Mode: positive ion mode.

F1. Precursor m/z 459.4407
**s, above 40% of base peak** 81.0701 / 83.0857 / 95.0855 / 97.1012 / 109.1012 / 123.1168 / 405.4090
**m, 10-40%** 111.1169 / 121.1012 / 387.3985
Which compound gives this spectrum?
[M+H]+ of C28H58O4; a weak lead is octacosane-1,3,25,27-tetrol, CC(O)CC(O)CCCCCCCCCCCCCCCCCCCCCC(O)CCO or something close to it. Class: Fatty Acyls. (p = 0.51). tR 7.5 min.
Possible structures for C28H58O4 [M+H]+ (probability): octacosane-1,3,25,27-tetrol, CC(O)CC(O)CCCCCCCCCCCCCCCCCCCCCC(O)CCO: 29%; OCCCC(O)CCCCCCCCCCCCCCCCCCCCCC(O)CCO (in silico): 3%; other: 68%
Peaks: 405.4090 C28H53O+ (loss of 3 H2O); 387.3985 C28H51+ (loss of H8O4); 123.1168 C9H15+; 121.1012 C9H13+; 111.1169 C8H15+; 109.1012 C8H13+; 97.1012 C7H13+; 95.0855 C7H11+; 83.0857 C6H11+; 81.0701 C6H9+

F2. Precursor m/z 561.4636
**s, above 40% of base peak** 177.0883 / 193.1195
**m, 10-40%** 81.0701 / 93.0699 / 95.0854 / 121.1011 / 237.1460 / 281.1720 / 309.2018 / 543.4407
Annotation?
Low-mass fragments fit 121.1011 C9H13+, 95.0854 C7H11+, 93.0699 C7H9+, 81.0701 C6H9+. tR 7.7 min.

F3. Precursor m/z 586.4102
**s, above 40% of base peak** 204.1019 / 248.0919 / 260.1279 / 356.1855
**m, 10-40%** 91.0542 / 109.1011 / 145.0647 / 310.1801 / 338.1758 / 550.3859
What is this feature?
Best ion formula, uncertain: C35H56NO6+. (p = 0.83). tR 7.6 min.
Peaks: 356.1855 C21H26NO4+; 310.1801 C20H24NO2+; 260.1279 C15H18NO3+; 248.0919 C13H14NO4+; 204.1019 C12H14NO2+; 145.0647 C10H9O+; 109.1011 C8H13+; 91.0542 C7H7+

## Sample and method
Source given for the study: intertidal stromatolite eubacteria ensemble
MS platform: Q Exactive
Study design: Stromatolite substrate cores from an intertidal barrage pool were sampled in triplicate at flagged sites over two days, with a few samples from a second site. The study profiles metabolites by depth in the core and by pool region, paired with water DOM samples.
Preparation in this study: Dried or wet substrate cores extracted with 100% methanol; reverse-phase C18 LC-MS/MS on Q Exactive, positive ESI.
Extract: methanol (100%)
Method: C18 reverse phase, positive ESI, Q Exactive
Core depth: top
Material: stromatolite substrate core
Study: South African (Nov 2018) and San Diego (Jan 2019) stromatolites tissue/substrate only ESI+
